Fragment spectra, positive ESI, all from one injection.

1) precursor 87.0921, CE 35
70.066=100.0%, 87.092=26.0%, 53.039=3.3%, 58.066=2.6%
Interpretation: Ion C4H11N2+, likely [M+H]+ of C4H10N2; structure open. Retention 10.9 min.
Peak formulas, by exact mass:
- 87.092: C4H11N2+ (precursor)
- 70.066: C4H8N+ (loss of NH3)
Candidates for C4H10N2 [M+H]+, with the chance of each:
- 2-methylprop-1-ene-1,1-diamine, CC(C)=C(N)N: 0.11
- 1-imino-2-methylpropan-2-amine, CC(C)(N)C=N: 0.04
- but-3-ene-1,1-diamine, C=CCC(N)N: 0.04
- 2-(methylideneamino)propan-2-amine, C=NC(C)(C)N: 0.04
- pyrrolidin-3-amine, NC1CCNC1: 0.03
- none of these: 0.74

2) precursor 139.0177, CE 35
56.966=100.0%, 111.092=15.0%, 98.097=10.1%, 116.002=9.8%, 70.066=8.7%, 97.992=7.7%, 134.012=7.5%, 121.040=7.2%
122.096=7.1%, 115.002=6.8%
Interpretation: Probably not a sample metabolite as such: calcium adduct ion, CaC4H7N2O+. Retention 11.0 min.

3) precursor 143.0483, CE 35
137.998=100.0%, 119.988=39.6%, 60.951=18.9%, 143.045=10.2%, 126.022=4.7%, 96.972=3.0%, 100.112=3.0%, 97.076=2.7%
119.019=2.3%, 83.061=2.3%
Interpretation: Composition C2H11N2O3S+; not identified further. This ion alone may not settle the call. Some main peaks are unassigned, so the spectrum may be mixed. The spectrum may be mixed. Retention 10.9 min.

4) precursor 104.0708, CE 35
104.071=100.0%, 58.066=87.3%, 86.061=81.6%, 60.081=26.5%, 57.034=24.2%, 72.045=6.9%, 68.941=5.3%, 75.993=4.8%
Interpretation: Tentatively 3-aminoisobutanoic acid, CC(CN)C(=O)O or a related isomer (C4H9NO2, [M+H]+). Retention 10.9 min.
Peak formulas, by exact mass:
- 104.071: C4H10NO2+ (precursor)
- 86.061: C4H8NO+ (loss of H2O)
- 72.045: C3H6NO+ (loss of CH4O)
- 60.081: C3H10N+ (loss of CO2)
- 58.066: C3H8N+ (loss of CH2O2)
- 57.034: C3H5O+ (loss of CH5NO)
Candidates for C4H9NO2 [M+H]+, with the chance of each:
- 3-aminoisobutanoic acid, CC(CN)C(=O)O: 0.34
- none of these: 0.66

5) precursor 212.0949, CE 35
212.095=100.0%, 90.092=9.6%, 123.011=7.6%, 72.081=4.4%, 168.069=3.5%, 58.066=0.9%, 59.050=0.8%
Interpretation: Composition C7H18NO4S+; not identified further. Class: Organic sulfonic acids and derivatives. Retention 11.0 min.
Peak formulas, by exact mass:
- 212.095: C7H18NO4S+ (precursor)
- 168.069: C5H14NO3S+ (loss of C2H4O)
- 123.011: C3H7O3S+ (loss of C4H11NO)
- 90.092: C4H12NO+ (loss of C3H6O3S)
- 72.081: C4H10N+ (loss of C3H8O4S)
- 59.050: C3H7O+ (loss of C4H11NO3S)
- 58.066: C3H8N+ (loss of C4H10O4S)
Candidates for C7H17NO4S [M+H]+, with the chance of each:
- C[N+](C)(CCO)CCCS(=O)(=O)[O-]: 0.30
- none of these: 0.70

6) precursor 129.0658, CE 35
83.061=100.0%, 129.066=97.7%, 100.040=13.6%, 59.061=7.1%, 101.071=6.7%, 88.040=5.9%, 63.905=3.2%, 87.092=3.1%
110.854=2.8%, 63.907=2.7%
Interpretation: Ion C5H9N2O2+, likely [M+H]+ of C5H8N2O2; structure open. Class: Carboxylic acids and derivatives. Retention 10.8 min.
Peak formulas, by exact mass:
- 129.066: C5H9N2O2+ (precursor)
- 101.071: C4H9N2O+ (loss of CO)
- 100.040: C4H6NO2+ (loss of CH3N)
- 88.040: C3H6NO2+ (loss of C2H3N)
- 83.061: C4H7N2+ (loss of CH2O2)
- 59.061: C2H7N2+ (loss of C3H2O2)
Candidates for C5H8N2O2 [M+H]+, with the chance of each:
- 1,2,5,6-tetrahydropyrimidine-6-carboxylic acid, O=C(O)C1CC=NCN1: 0.10
- 1,2,3,6-tetrahydropyrazine-2-carboxylic acid, O=C(O)C1CN=CCN1: 0.08
- none of these: 0.82

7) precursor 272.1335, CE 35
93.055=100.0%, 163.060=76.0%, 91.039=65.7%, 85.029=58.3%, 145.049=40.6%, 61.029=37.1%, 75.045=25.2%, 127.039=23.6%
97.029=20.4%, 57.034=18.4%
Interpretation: Tentatively 2-(alpha-galactosyl)glycerol, OCC(CO)OC1OC(CO)C(O)C(O)C1O or a related isomer (C9H18O8, [M+NH4]+). Retention 10.8 min.
Peak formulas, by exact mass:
- 163.060: C6H11O5+ (loss of C3H11NO3)
- 145.049: C6H9O4+ (loss of C3H13NO4)
- 127.039: C6H7O3+ (loss of C3H15NO5)
- 97.029: C5H5O2+ (loss of C4H17NO6)
- 93.055: C3H9O3+ (loss of C6H13NO5)
- 91.039: C3H7O3+ (loss of C6H15NO5)
- 85.029: C4H5O2+ (loss of C5H17NO6)
- 75.045: C3H7O2+ (loss of C6H15NO6)
- 61.029: C2H5O2+
- 57.034: C3H5O+
Candidates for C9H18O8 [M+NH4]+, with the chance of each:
- 2-(alpha-galactosyl)glycerol, OCC(CO)OC1OC(CO)C(O)C(O)C1O: 0.62
- OCC(O)COC1OC(CO)C(O)C(O)C1O: 0.19
- none of these: 0.19

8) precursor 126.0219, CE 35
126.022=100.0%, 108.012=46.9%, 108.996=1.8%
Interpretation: Ion C2H8NO3S+, likely [M+H]+ of C2H7NO3S; structure open. Retention 11.0 min.
Peak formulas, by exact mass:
- 126.022: C2H8NO3S+ (precursor)
- 108.012: C2H6NO2S+ (loss of H2O)
Candidates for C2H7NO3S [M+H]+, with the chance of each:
- Taurine, NCCS(=O)(=O)O: 0.11
- none of these: 0.89

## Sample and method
Acquired on: Q Exactive
This injection: treatment: 13C7,15N-labelled homarine; time: 96 hours; latitude and longitude as deposited: 48.15 N, 123.01 W; material: marine particulate matter on filter; method: HILIC positive mode DDA; dose: 90 nM; setting: Puget Sound seawater, 8 m depth, summer
Dataset: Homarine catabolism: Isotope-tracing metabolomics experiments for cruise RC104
